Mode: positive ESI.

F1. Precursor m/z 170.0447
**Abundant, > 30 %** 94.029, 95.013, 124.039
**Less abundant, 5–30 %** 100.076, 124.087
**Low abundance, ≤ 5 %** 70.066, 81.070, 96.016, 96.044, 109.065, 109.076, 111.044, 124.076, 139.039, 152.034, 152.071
Likely N-(2-furoyl)glycine, O=C(O)CNC(=O)c1ccco1 (C7H7NO4, [M+H]+). Likely class: Carboxylic acids and derivatives. Estimated probability 0.80. Observed at 0.6 min.
Peaks:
m/z 94.029 C5H4NO+ (loss of C2H4O3)
m/z 95.013 C5H3O2+ (piece *C(=O)c1ccco1)
m/z 111.044 C6H7O2+ (loss of CHNO2)
m/z 124.039 C6H6NO2+ (loss of CH2O2)
m/z 152.034 C7H6NO3+ (loss of H2O)
Chance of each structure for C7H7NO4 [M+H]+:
N-(2-furoyl)glycine, O=C(O)CNC(=O)c1ccco1 80%
something else 20%

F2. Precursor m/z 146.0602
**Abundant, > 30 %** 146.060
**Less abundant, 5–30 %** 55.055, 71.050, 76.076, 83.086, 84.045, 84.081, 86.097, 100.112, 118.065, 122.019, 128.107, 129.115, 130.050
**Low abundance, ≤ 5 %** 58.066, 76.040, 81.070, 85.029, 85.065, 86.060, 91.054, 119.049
Composition C9H8NO+; not identified further. This scan alone may not settle the call. Observed at 0.7 min.

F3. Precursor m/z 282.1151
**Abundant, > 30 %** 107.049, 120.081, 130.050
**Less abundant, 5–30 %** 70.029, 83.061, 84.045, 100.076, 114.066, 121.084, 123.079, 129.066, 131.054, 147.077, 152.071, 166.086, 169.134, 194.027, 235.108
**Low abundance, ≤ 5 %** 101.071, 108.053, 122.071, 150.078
Low-mass fragments fit 152.071 C8H10NO2+, 130.050 C5H8NO3+, 120.081 C8H10N+, 107.049 C7H7O+, 100.076 C5H10NO+, 84.045 C4H6NO+, 70.029 C3H4NO+. Commonly read as 120.081 (phenylalanine immonium), 84.045 (glutamate or glutamine fragment), though other structures fit. Tentative formulas, best first: C14H20NO3S+ (58% of fragment height). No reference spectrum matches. Observed at 0.7 min.

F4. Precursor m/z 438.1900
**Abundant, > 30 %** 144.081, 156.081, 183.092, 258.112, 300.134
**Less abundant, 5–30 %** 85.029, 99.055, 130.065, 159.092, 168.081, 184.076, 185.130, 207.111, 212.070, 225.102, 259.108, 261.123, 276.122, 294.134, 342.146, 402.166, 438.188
Tentative formulas, best first: C17H32N3O8S+ (96% of fragment height). If C17H32N3O8S+: main product ions: 300.134 C16H18N3O3+, 294.134 C15H20NO5+, 276.122 C15H18NO4+, 261.123 C14H17N2O3+, 259.108 C14H15N2O3+, 225.102 C14H13N2O+, 185.130 C9H17N2O2+, 183.092 C12H11N2+, 159.092 C10H11N2+, 156.081 C11H10N+, 144.081 C10H10N+, 130.065 C9H8N+, 99.055 C4H7N2O+, 85.029 C4H5O2+. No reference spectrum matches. Observed at 0.7 min.

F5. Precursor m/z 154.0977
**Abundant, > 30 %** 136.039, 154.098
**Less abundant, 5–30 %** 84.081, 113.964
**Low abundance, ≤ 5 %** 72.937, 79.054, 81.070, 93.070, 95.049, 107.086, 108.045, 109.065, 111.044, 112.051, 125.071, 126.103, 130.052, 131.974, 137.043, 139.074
Tentative composition C7H12N3O+. Some main peaks are unassigned, so the spectrum may be mixed. Observed at 0.7 min.

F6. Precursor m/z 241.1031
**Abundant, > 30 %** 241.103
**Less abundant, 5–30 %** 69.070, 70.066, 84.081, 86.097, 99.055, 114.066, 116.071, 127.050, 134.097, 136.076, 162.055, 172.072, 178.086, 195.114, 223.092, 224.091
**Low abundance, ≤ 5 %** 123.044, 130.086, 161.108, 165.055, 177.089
Neutral losses: H2O to 223.092. Low-mass fragments fit 172.072 C6H10N3O3+, 114.066 C4H8N3O+. Formula: undetermined. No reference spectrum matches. Observed at 0.7 min.

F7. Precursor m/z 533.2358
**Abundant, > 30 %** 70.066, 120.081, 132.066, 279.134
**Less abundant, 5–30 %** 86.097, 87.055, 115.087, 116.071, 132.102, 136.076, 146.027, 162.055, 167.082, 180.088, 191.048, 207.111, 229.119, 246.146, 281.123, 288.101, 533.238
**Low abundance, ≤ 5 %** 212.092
Ion C21H37N6O8S+, likely [M+H]+ of C21H36N6O8S; structure open. This scan alone may not settle the call. Estimated probability 0.81. Observed at 0.7 min.
Peaks:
m/z 70.066 C4H8N+
m/z 86.097 C5H12N+
m/z 87.055 C3H7N2O+
m/z 115.087 C5H11N2O+
m/z 116.071 C5H10NO2+
m/z 120.081 C8H10N+
m/z 132.066 C5H10NO3+
m/z 132.102 C6H14NO2+
m/z 136.076 C8H10NO+
m/z 146.027 C5H8NO2S+
m/z 162.055 C9H8NO2+
m/z 167.082 C8H11N2O2+
m/z 191.048 C6H11N2O3S+
m/z 212.092 C10H14NO4+
m/z 246.146 C10H20N3O4+
m/z 279.134 C14H19N2O4+
m/z 533.238 precursor

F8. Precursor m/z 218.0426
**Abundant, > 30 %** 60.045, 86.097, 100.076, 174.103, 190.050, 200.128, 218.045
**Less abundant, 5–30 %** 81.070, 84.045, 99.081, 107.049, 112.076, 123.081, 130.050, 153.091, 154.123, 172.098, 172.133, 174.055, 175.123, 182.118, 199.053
Tentative composition C9H9NNaO4+. Another ion of the same compound would help confirm this. Observed at 0.7 min.

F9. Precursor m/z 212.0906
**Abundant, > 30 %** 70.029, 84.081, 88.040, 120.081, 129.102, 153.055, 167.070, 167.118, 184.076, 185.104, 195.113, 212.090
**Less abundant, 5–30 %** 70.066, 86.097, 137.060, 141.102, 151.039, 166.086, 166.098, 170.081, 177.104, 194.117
Neutral losses: C2H2O to 170.081, CH3NO to 167.070, CH2O2 to 166.086. Low-mass fragments fit 166.098 C8H12N3O+, 153.055 C8H9O3+, 137.060 C8H9O2+, 120.081 C8H10N+, 88.040 C3H6NO2+, 86.097 C5H12N+, 84.081 C5H10N+, 70.066 C4H8N+, 70.029 C3H4NO+. Commonly read as 120.081 (phenylalanine immonium), 84.081 (lysine or pipecolate immonium), 70.066 (proline immonium), though other structures fit. Formula: undetermined. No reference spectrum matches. Observed at 0.7 min.

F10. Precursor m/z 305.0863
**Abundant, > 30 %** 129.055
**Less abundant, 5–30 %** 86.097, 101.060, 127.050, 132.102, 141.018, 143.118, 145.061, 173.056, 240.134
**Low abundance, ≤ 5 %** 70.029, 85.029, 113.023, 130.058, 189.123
Neutral losses: C6H8O6 to 129.055. Low-mass fragments fit 173.056 C6H9N2O4+, 145.061 C5H9N2O3+, 129.055 C6H9O3+, 127.050 C5H7N2O2+, 101.060 C5H9O2+, 86.097 C5H12N+. Commonly read as 86.097 (leucine or isoleucine immonium), though other structures fit. Formula: undetermined. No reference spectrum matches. Observed at 0.7 min.

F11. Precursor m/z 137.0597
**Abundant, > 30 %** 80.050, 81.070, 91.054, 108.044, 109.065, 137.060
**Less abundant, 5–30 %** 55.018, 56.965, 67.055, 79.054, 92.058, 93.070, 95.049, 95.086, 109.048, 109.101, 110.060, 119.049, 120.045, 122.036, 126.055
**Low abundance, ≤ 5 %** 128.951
Ion C8H9O2+, likely [M+H]+ of C8H8O2; structure open. Estimated probability 0.79. Observed at 0.8 min.
Peaks:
m/z 55.018 C3H3O+ (loss of C5H6O)
m/z 67.055 C5H7+ (loss of C3H2O2)
m/z 79.054 C6H7+ (loss of C2H2O2)
m/z 81.070 C6H9+ (loss of C2O2)
m/z 91.054 C7H7+ (loss of CH2O2)
m/z 93.070 C7H9+ (loss of CO2)
m/z 95.049 C6H7O+ (loss of C2H2O)
m/z 109.065 C7H9O+ (loss of CO)
m/z 119.049 C8H7O+ (loss of H2O)
m/z 137.060 precursor
Chance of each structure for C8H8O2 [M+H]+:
4-ethylcyclohexa-3,5-diene-1,2-dione, CCC1=CC(=O)C(=O)C=C1 5%
3-ethylcyclohexa-3,5-diene-1,2-dione, CCC1=CC=CC(=O)C1=O 5%
2,6-Dimethylbenzoquinone, CC1=CC(=O)C=C(C)C1=O 4%
something else 86%

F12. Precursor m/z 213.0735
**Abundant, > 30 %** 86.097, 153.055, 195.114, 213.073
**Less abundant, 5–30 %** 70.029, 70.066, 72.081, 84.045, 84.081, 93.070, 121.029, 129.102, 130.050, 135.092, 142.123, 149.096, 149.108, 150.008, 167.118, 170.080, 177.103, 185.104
Low-mass fragments fit 84.045 C4H6NO+, 70.066 C4H8N+, 70.029 C3H4NO+. Commonly read as 84.045 (glutamate or glutamine fragment), 70.066 (proline immonium), though other structures fit. Formula: undetermined. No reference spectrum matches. Observed at 0.8 min.

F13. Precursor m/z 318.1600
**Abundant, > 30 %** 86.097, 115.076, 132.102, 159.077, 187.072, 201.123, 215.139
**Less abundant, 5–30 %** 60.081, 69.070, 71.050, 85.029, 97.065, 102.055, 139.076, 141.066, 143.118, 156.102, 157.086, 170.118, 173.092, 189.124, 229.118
Low-mass fragments fit 173.092 C7H13N2O3+, 159.077 C6H11N2O3+, 157.086 C8H13O3+, 156.102 C8H14NO2+, 141.066 C6H9N2O2+, 132.102 C6H14NO2+, 115.076 C6H11O2+, 102.055 C4H8NO2+, 97.065 C6H9O+, 86.097 C5H12N+, 85.029 C4H5O2+, 71.050 C4H7O+, 69.070 C5H9+, 60.081 C3H10N+. Commonly read as 86.097 (leucine or isoleucine immonium), 85.029 (the acylcarnitine marker), though other structures fit. Formula: undetermined. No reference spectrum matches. Observed at 0.8 min.

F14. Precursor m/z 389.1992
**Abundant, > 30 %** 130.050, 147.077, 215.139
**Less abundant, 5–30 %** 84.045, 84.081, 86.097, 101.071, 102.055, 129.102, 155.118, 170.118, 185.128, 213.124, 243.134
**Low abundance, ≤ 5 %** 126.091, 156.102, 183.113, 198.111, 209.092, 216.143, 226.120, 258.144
Low-mass fragments fit 170.118 C9H16NO2+, 155.118 C8H15N2O+, 147.077 C5H11N2O3+, 130.050 C5H8NO3+, 129.102 C6H13N2O+, 102.055 C4H8NO2+, 101.071 C4H9N2O+, 86.097 C5H12N+, 84.081 C5H10N+, 84.045 C4H6NO+. Commonly read as 86.097 (leucine or isoleucine immonium), though other structures fit. Formula: undetermined. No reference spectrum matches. Observed at 0.8 min.

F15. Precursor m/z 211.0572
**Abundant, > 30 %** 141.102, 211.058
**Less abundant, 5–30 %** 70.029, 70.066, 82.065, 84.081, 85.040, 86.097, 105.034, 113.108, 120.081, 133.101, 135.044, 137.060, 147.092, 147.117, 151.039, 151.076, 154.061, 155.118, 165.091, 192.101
Low-mass fragments fit 154.061 C6H8N3O2+. Formula: undetermined. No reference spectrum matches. Observed at 0.8 min.

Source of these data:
Organism or sample type: Homo sapiens
MS platform: Q Exactive
Clinical group: healthy
Extract: methanol
Material: urine
Method: C18 positive ESI, Q Exactive
Project: Amerindians UrbanizationGradient
